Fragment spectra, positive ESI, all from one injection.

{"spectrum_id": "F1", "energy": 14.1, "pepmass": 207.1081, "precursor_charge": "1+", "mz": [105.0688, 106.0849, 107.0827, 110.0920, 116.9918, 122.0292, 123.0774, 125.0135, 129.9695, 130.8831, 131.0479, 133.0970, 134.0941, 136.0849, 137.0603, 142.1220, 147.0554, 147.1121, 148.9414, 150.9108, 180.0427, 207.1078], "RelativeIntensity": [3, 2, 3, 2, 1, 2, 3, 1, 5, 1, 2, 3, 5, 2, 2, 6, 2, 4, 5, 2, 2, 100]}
The ion is C9H16N2NaO2+. This ion alone may not settle the call. It comes off at 4.8 min.

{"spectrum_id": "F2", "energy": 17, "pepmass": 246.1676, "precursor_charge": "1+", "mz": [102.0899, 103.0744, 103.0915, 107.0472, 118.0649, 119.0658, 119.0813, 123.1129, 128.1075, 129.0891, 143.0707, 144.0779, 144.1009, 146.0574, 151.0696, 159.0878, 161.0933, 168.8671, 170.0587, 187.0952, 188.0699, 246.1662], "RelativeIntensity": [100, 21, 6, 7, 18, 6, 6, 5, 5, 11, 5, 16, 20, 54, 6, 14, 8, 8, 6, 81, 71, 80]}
The ion is C12H24NO4+. This scan alone may not settle the call. Estimated probability 0.94. It comes off at 4.8 min.
Annotated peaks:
  m/z 102.0899 C5H12NO+
  m/z 103.0744 C5H11O2+
  m/z 107.0472 C7H7O+
  m/z 129.0891 C7H13O2+
  m/z 144.1009 C7H14NO2+
  m/z 161.0933 C11H13O+ (loss of CH11NO3)
  m/z 187.0952 C9H15O4+ (loss of C3H9N)
  m/z 246.1662 precursor

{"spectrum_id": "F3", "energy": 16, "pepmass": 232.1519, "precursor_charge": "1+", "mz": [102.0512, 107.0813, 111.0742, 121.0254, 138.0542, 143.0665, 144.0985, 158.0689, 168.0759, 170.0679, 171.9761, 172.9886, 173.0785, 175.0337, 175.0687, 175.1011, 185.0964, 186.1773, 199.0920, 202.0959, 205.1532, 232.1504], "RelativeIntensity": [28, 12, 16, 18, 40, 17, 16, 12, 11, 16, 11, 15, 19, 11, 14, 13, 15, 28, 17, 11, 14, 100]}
Ion formula probably C11H22NO4+. This scan alone may not settle the call. Some main peaks are unassigned, so the spectrum may be mixed. It comes off at 4.9 min.

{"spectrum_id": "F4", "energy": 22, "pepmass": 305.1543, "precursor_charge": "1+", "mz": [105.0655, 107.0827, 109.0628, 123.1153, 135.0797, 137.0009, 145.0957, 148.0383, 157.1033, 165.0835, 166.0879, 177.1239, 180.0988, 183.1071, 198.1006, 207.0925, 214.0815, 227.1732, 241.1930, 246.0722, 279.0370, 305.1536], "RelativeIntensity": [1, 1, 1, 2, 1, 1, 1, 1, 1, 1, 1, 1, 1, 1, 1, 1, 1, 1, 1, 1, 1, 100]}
Ion formula probably C12H26NaO7+. This ion alone may not settle the call. It comes off at 4.9 min.

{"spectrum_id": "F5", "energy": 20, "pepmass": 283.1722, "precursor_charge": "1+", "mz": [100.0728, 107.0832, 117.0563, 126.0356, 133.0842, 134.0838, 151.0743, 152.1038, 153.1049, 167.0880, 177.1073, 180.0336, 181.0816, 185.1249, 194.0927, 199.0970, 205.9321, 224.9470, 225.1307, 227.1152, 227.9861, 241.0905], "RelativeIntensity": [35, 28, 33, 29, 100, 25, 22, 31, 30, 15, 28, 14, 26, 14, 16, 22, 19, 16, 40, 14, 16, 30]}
Ion formula probably C12H27O7+. This scan alone may not settle the call. Some main peaks are unassigned, so the spectrum may be mixed. It comes off at 4.9 min.

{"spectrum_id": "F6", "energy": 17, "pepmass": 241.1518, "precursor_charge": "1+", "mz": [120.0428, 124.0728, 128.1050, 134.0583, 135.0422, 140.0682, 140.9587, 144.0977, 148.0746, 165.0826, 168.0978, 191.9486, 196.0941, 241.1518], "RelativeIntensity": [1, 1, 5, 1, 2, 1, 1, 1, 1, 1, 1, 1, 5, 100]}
The ion is C12H21N2O3+. This scan alone may not settle the call. Estimated probability 0.93. It comes off at 4.9 min.
Annotated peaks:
  m/z 120.0428 C7H6NO+
  m/z 128.1050 C7H14NO+
  m/z 140.0682 C7H10NO2+
  m/z 148.0746 C9H10NO+ (loss of C3H11NO2)
  m/z 196.0941 C10H14NO3+ (loss of C2H7N)
  m/z 241.1518 precursor

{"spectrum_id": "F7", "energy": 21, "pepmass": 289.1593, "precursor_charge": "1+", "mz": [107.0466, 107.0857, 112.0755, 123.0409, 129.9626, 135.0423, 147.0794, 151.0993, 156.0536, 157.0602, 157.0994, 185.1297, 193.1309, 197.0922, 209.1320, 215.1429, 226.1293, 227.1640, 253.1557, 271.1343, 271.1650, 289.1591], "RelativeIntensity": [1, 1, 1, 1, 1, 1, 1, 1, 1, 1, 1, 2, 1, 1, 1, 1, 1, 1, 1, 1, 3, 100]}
Low-mass fragments fit 157.0994 C12H13+. It comes off at 5.0 min.

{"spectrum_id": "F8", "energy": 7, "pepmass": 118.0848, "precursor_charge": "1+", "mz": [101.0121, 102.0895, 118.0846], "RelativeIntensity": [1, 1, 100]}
The ion is C5H12NO2+. This scan alone may not settle the call. It comes off at 5.0 min.

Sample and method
Species: Homo sapiens
Acquired on: Agilent 6550 QTOF
Method: RPLC positive mode
Material: follicular fluid
Run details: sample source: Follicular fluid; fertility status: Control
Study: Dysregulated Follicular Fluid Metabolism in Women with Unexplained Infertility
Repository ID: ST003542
